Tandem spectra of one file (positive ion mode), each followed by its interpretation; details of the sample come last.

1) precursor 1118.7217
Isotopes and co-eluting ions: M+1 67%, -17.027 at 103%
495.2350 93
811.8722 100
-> Ion formula probably C60H96N9O11+. Another ion of the same compound would help confirm this. Some main peaks are unassigned, so the spectrum may be mixed. Observed at 465 s. Energy setting: 35.

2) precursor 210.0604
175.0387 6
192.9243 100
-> Reads as inorganic or metal-containing ion. A better scan would help confirm this. Observed at 485 s. Energy setting: 35.

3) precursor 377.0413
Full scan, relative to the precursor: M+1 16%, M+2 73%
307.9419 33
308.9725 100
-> Reads as inorganic or metal-containing ion. A better scan would help confirm this. Observed at 491 s. Energy setting: 35.

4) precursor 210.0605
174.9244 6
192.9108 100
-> Reads as inorganic or metal-containing ion. A better scan would help confirm this. Observed at 492 s. Energy setting: 35.

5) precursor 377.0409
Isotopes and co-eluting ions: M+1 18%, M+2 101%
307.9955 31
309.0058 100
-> Reads as inorganic or metal-containing ion. A better scan would help confirm this. Observed at 483 s. Energy setting: 35.

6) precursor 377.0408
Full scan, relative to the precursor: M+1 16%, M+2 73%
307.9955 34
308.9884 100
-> Reads as inorganic or metal-containing ion. A better scan would help confirm this. Observed at 495 s. Energy setting: 35.

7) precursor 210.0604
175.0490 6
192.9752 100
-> Reads as inorganic or metal-containing ion. A better scan would help confirm this. Observed at 487 s. Energy setting: 35.

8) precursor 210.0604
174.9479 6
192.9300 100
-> Reads as inorganic or metal-containing ion. A better scan would help confirm this. Observed at 483 s. Energy setting: 35.

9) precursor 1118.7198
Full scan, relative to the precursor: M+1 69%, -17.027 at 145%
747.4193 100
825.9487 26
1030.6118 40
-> [M+NH4]+ of C60H92N8O11; a weak lead is Aureobasidin A, CCC(C)C1NC(=O)C2CCCN2C(=O)C(Cc2ccccc2)N(C)C(=O)C(Cc2ccccc2)NC(=O)C(C(C)C)N(C)C(=O)C(C(C)CC)OC(=O)C(C(C)(C)O)N(C)C(=O)C(CC(C)C)NC(=O)C(C(C)C)N(C)C1=O or something close to it. Another ion of the same compound would help confirm this. Observed at 475 s. Energy setting: 35.

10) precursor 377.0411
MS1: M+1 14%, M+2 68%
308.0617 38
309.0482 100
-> Reads as inorganic or metal-containing ion. A better scan would help confirm this. Observed at 486 s. Energy setting: 35.

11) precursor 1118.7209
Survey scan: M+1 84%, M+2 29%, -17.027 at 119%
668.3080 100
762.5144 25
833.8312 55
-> Ion formula probably C60H96N9O11+. Another ion of the same compound would help confirm this. Observed at 469 s. Energy setting: 35.

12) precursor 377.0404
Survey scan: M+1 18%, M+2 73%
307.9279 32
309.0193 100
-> Reads as inorganic or metal-containing ion. A better scan would help confirm this. Observed at 490 s. Energy setting: 35.

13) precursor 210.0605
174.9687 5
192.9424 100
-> Reads as inorganic or metal-containing ion. A better scan would help confirm this. Observed at 491 s. Energy setting: 35.

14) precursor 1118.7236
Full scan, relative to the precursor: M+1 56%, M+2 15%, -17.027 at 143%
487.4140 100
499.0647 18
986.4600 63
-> [M+NH4]+ of C60H92N8O11; a weak lead is Aureobasidin A, CCC(C)C1NC(=O)C2CCCN2C(=O)C(Cc2ccccc2)N(C)C(=O)C(Cc2ccccc2)NC(=O)C(C(C)C)N(C)C(=O)C(C(C)CC)OC(=O)C(C(C)(C)O)N(C)C(=O)C(CC(C)C)NC(=O)C(C(C)C)N(C)C1=O or something close to it. Another ion of the same compound would help confirm this. Observed at 491 s. Energy setting: 35.

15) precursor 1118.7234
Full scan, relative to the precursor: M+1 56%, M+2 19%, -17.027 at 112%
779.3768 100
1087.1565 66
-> [M+NH4]+ of C60H92N8O11; a weak lead is Aureobasidin A, CCC(C)C1NC(=O)C2CCCN2C(=O)C(Cc2ccccc2)N(C)C(=O)C(Cc2ccccc2)NC(=O)C(C(C)C)N(C)C(=O)C(C(C)CC)OC(=O)C(C(C)(C)O)N(C)C(=O)C(CC(C)C)NC(=O)C(C(C)C)N(C)C1=O or something close to it. Another ion of the same compound would help confirm this. Observed at 494 s. Energy setting: 35.
Assigned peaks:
  779.3768 C38H51N8O10+

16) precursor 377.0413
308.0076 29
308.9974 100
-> Reads as inorganic or metal-containing ion. A better scan would help confirm this. Observed at 493 s. Energy setting: 35.

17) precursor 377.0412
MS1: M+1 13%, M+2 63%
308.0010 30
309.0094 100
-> Reads as inorganic or metal-containing ion. A better scan would help confirm this. Observed at 488 s. Energy setting: 35.

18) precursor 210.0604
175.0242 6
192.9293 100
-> Reads as inorganic or metal-containing ion. A better scan would help confirm this. Observed at 489 s. Energy setting: 35.

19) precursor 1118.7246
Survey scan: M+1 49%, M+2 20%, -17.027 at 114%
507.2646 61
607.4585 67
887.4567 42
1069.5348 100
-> Ion formula probably C60H96N9O11+. Another ion of the same compound would help confirm this. Some main peaks are unassigned, so the spectrum may be mixed. Observed at 492 s. Energy setting: 35.

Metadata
Species named by the depositors: Brassica oleracea var. capitata
Acquired on: LTQ-FT (Thermo Fisher Scientific)
Sample: organism: Brassica oleracea var. capitata; cultivar: Teruyoshi; tissue: leaf
Title: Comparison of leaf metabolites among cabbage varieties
